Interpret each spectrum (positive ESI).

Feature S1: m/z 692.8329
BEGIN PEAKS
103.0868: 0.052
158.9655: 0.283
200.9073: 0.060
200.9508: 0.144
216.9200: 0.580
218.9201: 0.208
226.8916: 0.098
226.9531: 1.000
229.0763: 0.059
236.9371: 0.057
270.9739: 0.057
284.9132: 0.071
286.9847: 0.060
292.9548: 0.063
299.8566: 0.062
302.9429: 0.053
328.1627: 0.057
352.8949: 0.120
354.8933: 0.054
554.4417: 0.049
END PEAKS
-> Likely inorganic or metal-containing ion. RT 9.7 min.

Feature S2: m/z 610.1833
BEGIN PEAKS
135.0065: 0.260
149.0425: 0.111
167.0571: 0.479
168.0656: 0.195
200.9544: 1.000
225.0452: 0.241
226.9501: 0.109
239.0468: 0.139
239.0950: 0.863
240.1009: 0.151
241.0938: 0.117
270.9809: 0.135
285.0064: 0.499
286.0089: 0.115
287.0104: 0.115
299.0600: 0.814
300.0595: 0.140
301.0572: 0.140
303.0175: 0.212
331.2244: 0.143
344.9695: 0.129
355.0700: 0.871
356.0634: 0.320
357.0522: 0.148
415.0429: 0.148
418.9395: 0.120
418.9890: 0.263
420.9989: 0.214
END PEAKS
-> Likely siloxane background ion. RT 9.8 min.

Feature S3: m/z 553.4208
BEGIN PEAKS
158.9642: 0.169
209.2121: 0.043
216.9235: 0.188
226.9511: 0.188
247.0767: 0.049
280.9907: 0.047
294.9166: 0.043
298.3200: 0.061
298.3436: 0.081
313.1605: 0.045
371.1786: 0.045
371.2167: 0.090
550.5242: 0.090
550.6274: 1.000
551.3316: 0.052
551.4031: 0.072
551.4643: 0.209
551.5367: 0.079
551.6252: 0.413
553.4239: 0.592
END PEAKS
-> Best ion formula, uncertain: C34H58NaO4+. A better scan would help confirm this. Some main peaks are unassigned, so the spectrum may be mixed. RT 9.7 min.

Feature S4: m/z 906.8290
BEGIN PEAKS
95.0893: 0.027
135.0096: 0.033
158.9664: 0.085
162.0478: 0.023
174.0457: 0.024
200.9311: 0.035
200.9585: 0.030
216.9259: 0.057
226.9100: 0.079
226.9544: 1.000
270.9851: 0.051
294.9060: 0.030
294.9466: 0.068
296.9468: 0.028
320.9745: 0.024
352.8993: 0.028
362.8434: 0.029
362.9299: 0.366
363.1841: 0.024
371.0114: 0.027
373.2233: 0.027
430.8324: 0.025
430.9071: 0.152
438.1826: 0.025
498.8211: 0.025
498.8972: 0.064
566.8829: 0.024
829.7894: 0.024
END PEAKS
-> Likely salt cluster ion: C13H9O22F6Na12+. A better scan would help confirm this. RT 9.9 min.

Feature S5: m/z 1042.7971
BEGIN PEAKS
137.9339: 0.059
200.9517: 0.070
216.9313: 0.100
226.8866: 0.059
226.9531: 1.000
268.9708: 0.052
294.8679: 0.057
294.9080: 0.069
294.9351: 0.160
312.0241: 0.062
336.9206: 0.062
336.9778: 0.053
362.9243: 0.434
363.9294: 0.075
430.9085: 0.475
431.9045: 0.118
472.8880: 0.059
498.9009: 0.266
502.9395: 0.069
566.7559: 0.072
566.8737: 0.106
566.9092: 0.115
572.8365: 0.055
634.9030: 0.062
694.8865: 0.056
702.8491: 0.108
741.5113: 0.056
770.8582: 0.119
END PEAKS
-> Best ion formula, uncertain: C64H109NNaO8+. Another ion of the same compound would help confirm this. Some main peaks are unassigned, so the spectrum may be mixed. RT 10.2 min.

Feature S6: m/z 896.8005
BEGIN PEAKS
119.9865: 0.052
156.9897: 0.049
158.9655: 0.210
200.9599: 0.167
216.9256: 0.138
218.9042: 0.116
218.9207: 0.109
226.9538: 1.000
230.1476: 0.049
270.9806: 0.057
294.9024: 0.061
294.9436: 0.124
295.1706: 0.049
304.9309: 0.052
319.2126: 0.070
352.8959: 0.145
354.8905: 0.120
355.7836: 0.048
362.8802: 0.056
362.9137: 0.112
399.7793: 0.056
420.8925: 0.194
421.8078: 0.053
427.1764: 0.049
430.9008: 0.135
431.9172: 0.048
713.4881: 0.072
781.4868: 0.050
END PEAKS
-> Likely salt cluster ion: C12H12O24ClNa14+. A better scan would help confirm this. RT 9.9 min.

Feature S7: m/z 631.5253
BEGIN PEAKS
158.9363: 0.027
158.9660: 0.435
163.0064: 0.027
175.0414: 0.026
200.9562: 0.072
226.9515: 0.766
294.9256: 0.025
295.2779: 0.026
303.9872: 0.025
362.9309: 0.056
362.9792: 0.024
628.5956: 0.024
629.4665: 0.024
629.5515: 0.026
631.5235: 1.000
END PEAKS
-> Likely inorganic or metal-containing ion. A better scan would help confirm this. RT 10.2 min.

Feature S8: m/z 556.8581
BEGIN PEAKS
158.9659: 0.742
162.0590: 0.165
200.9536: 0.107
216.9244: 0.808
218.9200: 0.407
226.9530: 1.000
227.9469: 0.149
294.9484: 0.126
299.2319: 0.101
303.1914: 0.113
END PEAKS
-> Likely inorganic or metal-containing ion. RT 9.8 min.

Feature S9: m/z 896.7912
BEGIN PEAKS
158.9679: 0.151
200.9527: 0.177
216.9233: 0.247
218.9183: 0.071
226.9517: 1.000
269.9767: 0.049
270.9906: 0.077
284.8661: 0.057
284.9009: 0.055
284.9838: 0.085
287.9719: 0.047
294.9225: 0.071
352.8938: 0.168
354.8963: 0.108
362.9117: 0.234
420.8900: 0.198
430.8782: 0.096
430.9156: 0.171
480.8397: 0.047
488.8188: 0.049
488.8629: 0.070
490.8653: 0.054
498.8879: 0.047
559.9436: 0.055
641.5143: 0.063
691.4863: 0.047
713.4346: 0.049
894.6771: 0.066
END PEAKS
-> Likely salt cluster ion: C12H12O24ClNa14+. A better scan would help confirm this. RT 10.3 min.

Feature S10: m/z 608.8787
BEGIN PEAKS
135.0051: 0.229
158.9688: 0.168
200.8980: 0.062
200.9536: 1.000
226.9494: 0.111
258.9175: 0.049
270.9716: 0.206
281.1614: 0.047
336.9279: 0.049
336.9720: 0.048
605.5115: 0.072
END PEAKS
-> Likely inorganic or metal-containing ion. RT 10.3 min.

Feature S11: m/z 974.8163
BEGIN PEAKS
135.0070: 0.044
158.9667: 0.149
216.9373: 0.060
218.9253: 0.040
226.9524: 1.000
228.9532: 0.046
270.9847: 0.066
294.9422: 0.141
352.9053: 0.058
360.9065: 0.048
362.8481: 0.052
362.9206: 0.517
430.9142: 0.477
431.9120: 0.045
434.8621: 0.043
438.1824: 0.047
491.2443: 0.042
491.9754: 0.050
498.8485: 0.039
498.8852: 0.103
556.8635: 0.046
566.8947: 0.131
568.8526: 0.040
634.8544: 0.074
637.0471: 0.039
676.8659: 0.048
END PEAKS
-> Best ion formula, uncertain: C63H108NO6+. A better scan would help confirm this. Some main peaks are unassigned, so the spectrum may be mixed. RT 10.0 min.

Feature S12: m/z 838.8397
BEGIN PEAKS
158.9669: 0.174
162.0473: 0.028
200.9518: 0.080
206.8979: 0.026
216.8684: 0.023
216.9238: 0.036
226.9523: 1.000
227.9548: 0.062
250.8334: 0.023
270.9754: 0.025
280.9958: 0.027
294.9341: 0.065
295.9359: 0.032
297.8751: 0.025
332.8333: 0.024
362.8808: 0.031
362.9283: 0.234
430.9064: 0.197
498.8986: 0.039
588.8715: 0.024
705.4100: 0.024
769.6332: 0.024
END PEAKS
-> Likely salt cluster ion: C12H8O20F6Na11+. RT 9.6 min.

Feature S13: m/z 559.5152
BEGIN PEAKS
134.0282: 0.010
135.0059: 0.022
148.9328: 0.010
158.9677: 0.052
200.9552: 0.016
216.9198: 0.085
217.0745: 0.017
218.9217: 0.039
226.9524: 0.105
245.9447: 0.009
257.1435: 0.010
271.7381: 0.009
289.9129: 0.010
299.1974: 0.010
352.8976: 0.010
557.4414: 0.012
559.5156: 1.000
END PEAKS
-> Likely inorganic or metal-containing ion. RT 9.8 min.

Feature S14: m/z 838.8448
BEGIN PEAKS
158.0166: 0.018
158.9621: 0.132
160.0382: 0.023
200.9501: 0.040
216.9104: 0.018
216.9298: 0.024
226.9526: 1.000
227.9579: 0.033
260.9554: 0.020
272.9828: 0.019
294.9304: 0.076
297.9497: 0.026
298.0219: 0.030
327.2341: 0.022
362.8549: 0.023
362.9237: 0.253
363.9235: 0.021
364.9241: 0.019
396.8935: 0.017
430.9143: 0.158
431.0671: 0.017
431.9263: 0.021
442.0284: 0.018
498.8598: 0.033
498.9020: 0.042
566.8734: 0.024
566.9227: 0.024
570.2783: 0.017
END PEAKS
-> Likely salt cluster ion: C12H8O20F6Na11+. RT 10.1 min.

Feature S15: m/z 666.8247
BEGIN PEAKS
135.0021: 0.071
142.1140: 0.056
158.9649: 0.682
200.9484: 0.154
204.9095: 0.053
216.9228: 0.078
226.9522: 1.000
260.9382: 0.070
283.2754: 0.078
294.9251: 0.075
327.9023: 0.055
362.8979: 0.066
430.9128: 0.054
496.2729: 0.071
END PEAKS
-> Likely inorganic or metal-containing ion. RT 10.0 min.

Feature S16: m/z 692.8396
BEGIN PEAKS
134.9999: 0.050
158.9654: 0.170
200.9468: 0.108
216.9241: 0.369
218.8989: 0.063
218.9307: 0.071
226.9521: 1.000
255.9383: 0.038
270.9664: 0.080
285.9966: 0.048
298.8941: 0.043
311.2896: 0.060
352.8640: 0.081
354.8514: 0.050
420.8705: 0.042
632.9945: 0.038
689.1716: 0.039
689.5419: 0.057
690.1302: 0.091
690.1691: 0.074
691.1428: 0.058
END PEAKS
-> Likely inorganic or metal-containing ion. RT 10.2 min.

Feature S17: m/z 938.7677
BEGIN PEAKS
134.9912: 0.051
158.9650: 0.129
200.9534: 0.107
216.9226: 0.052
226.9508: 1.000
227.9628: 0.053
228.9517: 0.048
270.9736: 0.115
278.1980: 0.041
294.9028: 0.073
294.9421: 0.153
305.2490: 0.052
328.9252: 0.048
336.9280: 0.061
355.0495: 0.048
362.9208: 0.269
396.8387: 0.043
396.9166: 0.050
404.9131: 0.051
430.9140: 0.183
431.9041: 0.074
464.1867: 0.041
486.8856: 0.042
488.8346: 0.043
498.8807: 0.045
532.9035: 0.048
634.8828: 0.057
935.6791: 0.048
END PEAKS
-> Likely salt cluster ion: C10H17O27P2Na10K2+. A better scan would help confirm this. RT 10.3 min.

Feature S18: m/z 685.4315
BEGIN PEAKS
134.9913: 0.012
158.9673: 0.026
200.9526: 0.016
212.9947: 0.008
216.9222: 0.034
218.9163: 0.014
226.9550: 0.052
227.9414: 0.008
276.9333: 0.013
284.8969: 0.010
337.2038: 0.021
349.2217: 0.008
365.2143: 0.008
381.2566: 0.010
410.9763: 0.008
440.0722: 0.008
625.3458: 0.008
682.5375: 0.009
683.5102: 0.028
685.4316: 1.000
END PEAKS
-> Ion formula C42H63NaO4P+; adduct and structure open. Another ion of the same compound would help confirm this. RT 9.8 min.

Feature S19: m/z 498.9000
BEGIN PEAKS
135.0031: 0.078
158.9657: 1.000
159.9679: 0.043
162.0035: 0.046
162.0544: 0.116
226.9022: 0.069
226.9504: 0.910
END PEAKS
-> Likely inorganic or metal-containing ion. A better scan would help confirm this. RT 9.7 min.

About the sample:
Source given for the study: animalia
MS platform: maXis
Preparation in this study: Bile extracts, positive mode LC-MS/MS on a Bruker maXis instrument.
Material: bile
Method: positive mode LC-MS/MS, maXis
Study: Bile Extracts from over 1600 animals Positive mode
Tags: Bile Acids, Animals, Bile Salts
